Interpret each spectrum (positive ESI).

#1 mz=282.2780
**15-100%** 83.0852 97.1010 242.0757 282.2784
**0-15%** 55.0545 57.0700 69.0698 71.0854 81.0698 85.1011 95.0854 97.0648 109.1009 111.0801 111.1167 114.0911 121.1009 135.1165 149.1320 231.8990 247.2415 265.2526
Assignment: Ion formula C18H36NO+; adduct and structure open. Class: Fatty Acyls. tR 8.9 min.
Fragment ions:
  55.0545 C4H7+
  57.0700 C4H9+
  69.0698 C5H9+
  71.0854 C5H11+
  81.0698 C6H9+
  83.0852 C6H11+ (loss of C12H25NO)
  85.1011 C6H13+ (loss of C12H23NO)
  95.0854 C7H11+ (loss of C11H25NO)
  97.0648 C6H9O+ (loss of C12H27N)
  97.1010 C7H13+ (loss of C11H23NO)
  109.1009 C8H13+ (loss of C10H23NO)
  111.0801 C7H11O+ (loss of C11H25N)
  111.1167 C8H15+ (loss of C10H21NO)
  114.0911 C6H12NO+ (loss of C12H24)
  121.1009 C9H13+ (loss of C9H23NO)
  135.1165 C10H15+ (loss of C8H21NO)
  149.1320 C11H17+ (loss of C7H19NO)
  247.2415 C18H31+ (loss of H2O + NH3)
  265.2526 C18H33O+ (loss of NH3)
  282.2784 precursor

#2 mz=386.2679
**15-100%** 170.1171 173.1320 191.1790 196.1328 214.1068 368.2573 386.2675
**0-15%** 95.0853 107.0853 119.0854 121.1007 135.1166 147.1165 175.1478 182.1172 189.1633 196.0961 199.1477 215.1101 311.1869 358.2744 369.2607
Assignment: C24H36NO3+; most likely C24H35NO3 as [M+H]+. No structure assigned. tR 9.0 min.
Fragment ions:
  95.0853 C7H11+
  107.0853 C8H11+
  119.0854 C9H11+
  121.1007 C9H13+
  135.1166 C10H15+
  147.1165 C11H15+
  170.1171 C9H16NO2+
  173.1320 C13H17+
  175.1478 C13H19+
  182.1172 C10H16NO2+
  189.1633 C14H21+ (loss of C10H15NO3)
  191.1790 C14H23+ (loss of C10H13NO3)
  196.0961 C10H14NO3+ (loss of C14H22)
  196.1328 C11H18NO2+ (loss of C13H18O)
  199.1477 C15H19+ (loss of C9H17NO3)
  358.2744 C23H36NO2+ (loss of CO)
  368.2573 C24H34NO2+ (loss of H2O)
  386.2675 precursor

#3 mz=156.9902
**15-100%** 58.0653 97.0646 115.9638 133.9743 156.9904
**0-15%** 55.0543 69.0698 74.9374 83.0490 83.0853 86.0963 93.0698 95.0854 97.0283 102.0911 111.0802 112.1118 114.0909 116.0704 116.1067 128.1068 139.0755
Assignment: No confident formula. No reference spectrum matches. tR 9.0 min.

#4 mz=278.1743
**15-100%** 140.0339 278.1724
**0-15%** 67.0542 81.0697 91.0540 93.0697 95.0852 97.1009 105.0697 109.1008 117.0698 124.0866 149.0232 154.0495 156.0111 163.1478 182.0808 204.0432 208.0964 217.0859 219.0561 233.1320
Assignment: Small ions: 163.1478 C12H19+, 154.0495 C7H8NO3+, 140.0339 C6H6NO3+, 117.0698 C9H9+, 109.1008 C8H13+, 105.0697 C8H9+, 97.1009 C7H13+, 95.0852 C7H11+, 93.0697 C7H9+, 91.0540 C7H7+, 81.0697 C6H9+, 67.0542 C5H7+. Commonly read as 91.0540 (benzyl or tropylium), though other structures fit. No confident formula. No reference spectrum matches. tR 9.0 min.

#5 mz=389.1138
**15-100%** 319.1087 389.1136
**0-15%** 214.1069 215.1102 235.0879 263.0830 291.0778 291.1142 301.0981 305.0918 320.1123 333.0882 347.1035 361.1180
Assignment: Reads as metal adduct ion. tR 9.0 min.

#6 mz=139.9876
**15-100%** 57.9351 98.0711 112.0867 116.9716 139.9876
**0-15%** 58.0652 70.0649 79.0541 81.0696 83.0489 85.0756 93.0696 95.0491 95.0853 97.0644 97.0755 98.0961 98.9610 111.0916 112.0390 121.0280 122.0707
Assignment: No confident formula. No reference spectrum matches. tR 9.0 min.

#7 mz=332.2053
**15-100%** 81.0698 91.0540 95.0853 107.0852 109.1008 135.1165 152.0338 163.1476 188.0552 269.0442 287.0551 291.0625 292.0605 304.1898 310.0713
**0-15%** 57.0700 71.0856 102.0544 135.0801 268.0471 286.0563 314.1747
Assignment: Best ion formula, uncertain: C16H30NO6+. This scan alone may not settle the call. tR 9.0 min.

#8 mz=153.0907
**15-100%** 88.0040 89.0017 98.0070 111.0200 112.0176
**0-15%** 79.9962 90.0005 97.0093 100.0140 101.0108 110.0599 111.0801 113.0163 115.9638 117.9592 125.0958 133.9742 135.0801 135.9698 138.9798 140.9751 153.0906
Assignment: Ion formula C9H13O2+; adduct and structure open. This scan alone may not settle the call. Some main peaks are unassigned, so the spectrum may be mixed. tR 9.0 min.

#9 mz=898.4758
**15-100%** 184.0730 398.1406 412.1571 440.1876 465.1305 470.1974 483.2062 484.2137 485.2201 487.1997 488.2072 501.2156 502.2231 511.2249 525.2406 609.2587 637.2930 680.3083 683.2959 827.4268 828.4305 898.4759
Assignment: No confident formula. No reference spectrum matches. tR 9.0 min.

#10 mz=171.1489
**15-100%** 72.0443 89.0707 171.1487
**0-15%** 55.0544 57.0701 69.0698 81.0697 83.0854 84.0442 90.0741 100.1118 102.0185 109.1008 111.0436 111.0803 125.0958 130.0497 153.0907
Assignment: Tentatively 3-Cyclohexyl-1,1-dimethylurea, CN(C)C(=O)NC1CCCCC1 (C9H18N2O, [M+H]+). tR 9.0 min.
Structure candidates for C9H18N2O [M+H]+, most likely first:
  3-Cyclohexyl-1,1-dimethylurea, CN(C)C(=O)NC1CCCCC1 64%
  not listed 36%
Fragment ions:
  55.0544 C4H7+ (loss of C5H12N2O)
  72.0443 C3H6NO+ (loss of C6H13N)
  83.0854 C6H11+ (loss of C3H8N2O)
  84.0442 C4H6NO+ (loss of C5H13N)
  89.0707 C3H9N2O+ (loss of C6H10)
  100.1118 C6H14N+ (loss of C3H5NO)
  171.1487 precursor

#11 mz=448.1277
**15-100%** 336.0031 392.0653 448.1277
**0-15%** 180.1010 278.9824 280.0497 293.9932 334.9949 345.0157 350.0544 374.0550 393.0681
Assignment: Reads as metal adduct ion. tR 9.0 min.

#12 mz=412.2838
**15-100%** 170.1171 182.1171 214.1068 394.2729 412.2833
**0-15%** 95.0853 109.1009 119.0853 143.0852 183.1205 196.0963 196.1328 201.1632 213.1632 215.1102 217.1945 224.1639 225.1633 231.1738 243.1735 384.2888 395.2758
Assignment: Ion formula C26H38NO3+; adduct and structure open. Class: Prenol lipids. tR 9.0 min.
Fragment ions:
  95.0853 C7H11+
  109.1009 C8H13+
  119.0853 C9H11+
  143.0852 C11H11+
  170.1171 C9H16NO2+
  182.1171 C10H16NO2+
  196.0963 C10H14NO3+
  196.1328 C11H18NO2+
  201.1632 C15H21+
  213.1632 C16H21+ (loss of C10H17NO3)
  217.1945 C16H25+ (loss of C10H13NO3)
  224.1639 C13H22NO2+ (loss of C13H16O)
  225.1633 C17H21+ (loss of C9H17NO3)
  231.1738 C16H23O+ (loss of C10H15NO2)
  243.1735 C17H23O+ (loss of C9H15NO2)
  384.2888 C25H38NO2+ (loss of CO)
  394.2729 C26H36NO2+ (loss of H2O)
  412.2833 precursor

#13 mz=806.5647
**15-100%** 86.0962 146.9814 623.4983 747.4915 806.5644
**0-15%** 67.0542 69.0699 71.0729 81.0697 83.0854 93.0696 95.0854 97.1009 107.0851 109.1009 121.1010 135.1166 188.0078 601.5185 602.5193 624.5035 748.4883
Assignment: C44H82NNaO8P+; most likely C44H82NO8P as [M+Na]+. No structure assigned. Class: Glycerophospholipids. tR 9.1 min.
Fragment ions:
  67.0542 C5H7+
  69.0699 C5H9+
  81.0697 C6H9+
  83.0854 C6H11+
  86.0962 C5H12N+
  95.0854 C7H11+
  97.1009 C7H13+
  109.1009 C8H13+
  146.9814 C2H5NaO4P+
  188.0078 C4H8NNaO4P+
  601.5185 C39H69O4+
  747.4915 C41H73NaO8P+ (loss of C3H9N)
  748.4883 C40H72NNaO8P+ (loss of C4H10)
  806.5644 precursor

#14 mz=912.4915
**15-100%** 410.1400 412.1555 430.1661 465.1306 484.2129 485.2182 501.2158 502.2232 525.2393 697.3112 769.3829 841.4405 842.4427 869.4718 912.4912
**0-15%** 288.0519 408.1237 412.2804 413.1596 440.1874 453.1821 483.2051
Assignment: No confident formula. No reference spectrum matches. tR 9.1 min.

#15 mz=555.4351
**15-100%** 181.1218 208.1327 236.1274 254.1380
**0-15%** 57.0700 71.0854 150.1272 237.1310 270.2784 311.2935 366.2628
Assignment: Formula candidates: C31H59N2O6+ 0.80. Top candidate: [M+NH4]+ of C31H55NO6. If C31H59N2O6+: fragments: 366.2628 C21H36NO4+, 311.2935 C20H39O2+, 270.2784 C17H36NO+, 254.1380 C13H20NO4+, 236.1274 C13H18NO3+, 208.1327 C12H18NO2+, 181.1218 C11H17O2+. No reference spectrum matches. tR 9.1 min.

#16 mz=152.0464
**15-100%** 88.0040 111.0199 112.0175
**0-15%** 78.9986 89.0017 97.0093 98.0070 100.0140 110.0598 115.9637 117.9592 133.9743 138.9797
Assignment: Best ion formula, uncertain: C6H11KNO+. Another ion of the same compound would help confirm this. tR 9.1 min.
Fragment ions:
  111.0199 C4H8KO+ (loss of C2H3N)

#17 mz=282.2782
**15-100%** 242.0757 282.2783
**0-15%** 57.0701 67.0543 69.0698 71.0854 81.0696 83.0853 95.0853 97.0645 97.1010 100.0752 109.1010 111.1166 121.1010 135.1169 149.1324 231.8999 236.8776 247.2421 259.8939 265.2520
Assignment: Ion formula C18H36NO+; adduct and structure open. tR 9.1 min.

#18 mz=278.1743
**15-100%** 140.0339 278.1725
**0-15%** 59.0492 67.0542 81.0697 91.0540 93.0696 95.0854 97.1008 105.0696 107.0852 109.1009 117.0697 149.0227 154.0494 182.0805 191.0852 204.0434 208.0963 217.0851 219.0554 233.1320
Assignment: Small ions: 154.0494 C7H8NO3+, 140.0339 C6H6NO3+, 117.0697 C9H9+, 109.1009 C8H13+, 107.0852 C8H11+, 105.0696 C8H9+, 97.1008 C7H13+, 95.0854 C7H11+, 93.0696 C7H9+, 91.0540 C7H7+, 81.0697 C6H9+, 67.0542 C5H7+, 59.0492 C3H7O+. Commonly read as 91.0540 (benzyl or tropylium), though other structures fit. No confident formula. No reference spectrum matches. tR 9.2 min.

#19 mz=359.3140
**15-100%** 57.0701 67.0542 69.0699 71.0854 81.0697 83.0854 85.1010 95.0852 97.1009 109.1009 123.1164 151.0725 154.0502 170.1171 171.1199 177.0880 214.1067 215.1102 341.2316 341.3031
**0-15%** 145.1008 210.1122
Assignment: Probably MG 18:0, C21H42O4, as [M+H]+. tR 9.2 min.
Fragment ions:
  57.0701 C4H9+
  67.0542 C5H7+
  69.0699 C5H9+
  71.0854 C5H11+
  81.0697 C6H9+
  83.0854 C6H11+
  85.1010 C6H13+
  95.0852 C7H11+
  97.1009 C7H13+
  109.1009 C8H13+
  123.1164 C9H15+
  145.1008 C11H13+
  341.3031 C21H41O3+ (loss of H2O)

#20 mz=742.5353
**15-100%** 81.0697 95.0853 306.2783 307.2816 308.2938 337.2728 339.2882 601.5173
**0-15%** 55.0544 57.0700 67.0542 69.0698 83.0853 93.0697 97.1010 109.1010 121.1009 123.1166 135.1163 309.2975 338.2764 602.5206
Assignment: Tentatively LNAPE 18:1/N-18:2, CCCCCC=CCC=CCCCCCCCC(=O)NCCOP(=O)(O)OCC(O)COC(=O)CCCCCCCC=CCCCCCCCC or a related isomer (C41H76NO8P, [M+H]+). Class: Glycerophospholipids. tR 9.2 min.
Structure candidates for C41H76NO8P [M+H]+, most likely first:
  LNAPE 18:1/N-18:2, CCCCCC=CCC=CCCCCCCCC(=O)NCCOP(=O)(O)OCC(O)COC(=O)CCCCCCCC=CCCCCCCCC 56%
  not listed 44%
Fragment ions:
  55.0544 C4H7+
  57.0700 C4H9+
  67.0542 C5H7+
  69.0698 C5H9+
  81.0697 C6H9+
  83.0853 C6H11+
  93.0697 C7H9+
  95.0853 C7H11+
  97.1010 C7H13+
  109.1010 C8H13+
  121.1009 C9H13+
  123.1166 C9H15+
  135.1163 C10H15+
  306.2783 C20H36NO+
  308.2938 C20H38NO+
  337.2728 C21H37O3+
  339.2882 C21H39O3+
  601.5173 C39H69O4+ (loss of C2H8NO4P)

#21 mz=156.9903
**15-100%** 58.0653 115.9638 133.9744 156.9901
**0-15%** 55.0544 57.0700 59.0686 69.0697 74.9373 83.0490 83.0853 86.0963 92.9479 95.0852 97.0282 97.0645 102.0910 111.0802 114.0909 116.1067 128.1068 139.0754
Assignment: No confident formula. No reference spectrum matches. tR 9.2 min.

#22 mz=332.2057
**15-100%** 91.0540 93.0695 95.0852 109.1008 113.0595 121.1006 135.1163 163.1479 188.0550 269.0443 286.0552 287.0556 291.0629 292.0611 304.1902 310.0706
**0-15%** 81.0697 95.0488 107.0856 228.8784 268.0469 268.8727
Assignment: Best ion formula, uncertain: C16H30NO6+. This scan alone may not settle the call. tR 9.2 min.

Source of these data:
Acquired on: Q Exactive
This injection: extract: ethyl acetate; run type: standard; method: C18 reverse phase, positive ESI, Q Exactive; material: altertoxin II
Data set: Chemical and Genetic Fungal Diversity
Tags: LCMS, ALTERNARIA
